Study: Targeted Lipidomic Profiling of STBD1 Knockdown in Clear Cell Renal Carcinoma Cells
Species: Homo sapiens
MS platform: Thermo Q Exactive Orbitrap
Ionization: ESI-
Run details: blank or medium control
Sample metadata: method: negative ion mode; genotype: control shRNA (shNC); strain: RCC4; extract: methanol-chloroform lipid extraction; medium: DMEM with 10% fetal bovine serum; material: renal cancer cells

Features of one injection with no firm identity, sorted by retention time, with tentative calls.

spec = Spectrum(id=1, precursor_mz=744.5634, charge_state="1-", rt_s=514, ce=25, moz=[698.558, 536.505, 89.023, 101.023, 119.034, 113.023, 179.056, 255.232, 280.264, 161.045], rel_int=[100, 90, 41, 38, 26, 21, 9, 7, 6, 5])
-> Best ion formula, uncertain: C41H78NO10-. This scan alone may not settle the call.
Assigned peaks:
  161.045 C6H9O5-
  179.056 C6H11O6-
  255.232 C16H31O2-
  280.264 C18H34NO-
  536.505 C34H66NO3-
  698.558 C40H76NO8- (CH2O2 lost)

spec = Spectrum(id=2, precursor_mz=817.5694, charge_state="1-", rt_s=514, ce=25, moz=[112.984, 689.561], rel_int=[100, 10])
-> Composition C41H83N2NaO10P-; not identified further. Another ion of the same compound would help confirm this.

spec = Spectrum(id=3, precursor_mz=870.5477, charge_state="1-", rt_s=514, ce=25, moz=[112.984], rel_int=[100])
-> Composition C44H82NNaO12P-; not identified further. Another ion of the same compound would help confirm this.

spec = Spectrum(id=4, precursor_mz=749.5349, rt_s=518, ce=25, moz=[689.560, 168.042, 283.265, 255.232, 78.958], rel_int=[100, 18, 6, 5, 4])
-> Best ion formula, uncertain: C43H75NO7P-. The selected precursor is its M+1 isotope peak. The spectrum may be mixed.

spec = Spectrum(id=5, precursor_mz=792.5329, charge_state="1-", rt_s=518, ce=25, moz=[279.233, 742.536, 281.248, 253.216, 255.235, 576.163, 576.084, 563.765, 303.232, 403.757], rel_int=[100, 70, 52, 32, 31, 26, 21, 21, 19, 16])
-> A weak lead: PC 34:2, C42H80NO8P, [M+Cl]-.

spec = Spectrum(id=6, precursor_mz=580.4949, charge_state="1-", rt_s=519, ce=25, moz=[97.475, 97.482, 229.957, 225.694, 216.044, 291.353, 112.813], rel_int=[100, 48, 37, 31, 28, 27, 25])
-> Best ion formula, uncertain: C35H66NO5-. This scan alone may not settle the call. Some main peaks are unassigned, so the spectrum may be mixed.

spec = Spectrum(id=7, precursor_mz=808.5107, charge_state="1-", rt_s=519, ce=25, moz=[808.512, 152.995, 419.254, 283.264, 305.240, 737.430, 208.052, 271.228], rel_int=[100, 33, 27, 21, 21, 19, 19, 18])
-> Probably PS 38:5, C44H76NO10P, as [M-H]-. This scan alone may not settle the call.
Assigned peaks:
  152.995 C3H6O5P-
  208.052 C14H8O2-•
  271.228 C16H31O3-
  283.264 C18H35O2-
  808.512 C44H75NO10P- precursor

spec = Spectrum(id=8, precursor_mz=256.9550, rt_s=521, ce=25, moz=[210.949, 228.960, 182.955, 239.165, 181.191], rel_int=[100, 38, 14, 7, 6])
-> Likely inorganic or metal-containing ion.

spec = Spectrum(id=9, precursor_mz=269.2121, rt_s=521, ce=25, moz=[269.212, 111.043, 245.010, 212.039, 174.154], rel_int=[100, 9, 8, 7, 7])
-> Composition C16H29O3-; not identified further. This scan alone may not settle the call.

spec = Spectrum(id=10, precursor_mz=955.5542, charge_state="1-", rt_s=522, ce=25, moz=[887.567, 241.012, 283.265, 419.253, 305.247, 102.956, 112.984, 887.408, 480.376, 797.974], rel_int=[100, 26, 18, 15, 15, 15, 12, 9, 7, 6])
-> Probably PI 38:3, C47H85O13P, as [M-H+HCOONa]-. Another ion of the same compound would help confirm this.
Assigned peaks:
  283.265 C18H35O2-
  419.253 C19H41NaO6P-
  887.567 C47H84O13P- (CHNaO2 lost)

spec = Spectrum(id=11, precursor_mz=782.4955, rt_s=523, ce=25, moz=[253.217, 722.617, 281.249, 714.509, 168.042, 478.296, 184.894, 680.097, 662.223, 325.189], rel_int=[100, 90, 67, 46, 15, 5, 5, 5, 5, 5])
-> Probably PE 34:2, C39H74NO8P, as [M-H+HCOONa]-. Another ion of the same compound would help confirm this. The spectrum may be mixed.
Assigned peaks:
  253.217 C16H29O2-
  281.249 C18H33O2-
  714.509 C39H73NO8P- (CHNaO2 lost)

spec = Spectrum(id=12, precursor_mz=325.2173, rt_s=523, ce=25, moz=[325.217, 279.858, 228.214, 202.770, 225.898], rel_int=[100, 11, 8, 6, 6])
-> Best ion formula, uncertain: C22H29O2-.

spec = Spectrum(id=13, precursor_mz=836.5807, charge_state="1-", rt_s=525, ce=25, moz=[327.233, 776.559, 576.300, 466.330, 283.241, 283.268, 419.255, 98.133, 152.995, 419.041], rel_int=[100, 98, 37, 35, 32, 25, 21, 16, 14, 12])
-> A weak lead: PC O-38:6, C46H82NO7P, [M+HCOO]-.
Assigned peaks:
  152.995 C3H6O5P-
  327.233 C22H31O2-
  466.330 C23H49NO6P-
  776.559 C45H79NO7P- (C2H4O2 lost)

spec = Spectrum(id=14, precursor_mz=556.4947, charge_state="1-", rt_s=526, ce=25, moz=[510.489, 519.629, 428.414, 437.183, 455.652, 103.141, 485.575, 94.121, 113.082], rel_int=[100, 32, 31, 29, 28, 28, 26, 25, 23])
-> Composition C33H66NO5-; not identified further.

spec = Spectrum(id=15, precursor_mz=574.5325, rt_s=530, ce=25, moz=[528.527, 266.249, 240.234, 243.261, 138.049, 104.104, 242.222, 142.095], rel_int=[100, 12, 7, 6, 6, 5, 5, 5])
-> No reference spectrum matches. No formula scored well. Neutral losses: CH2O2 to 528.527.
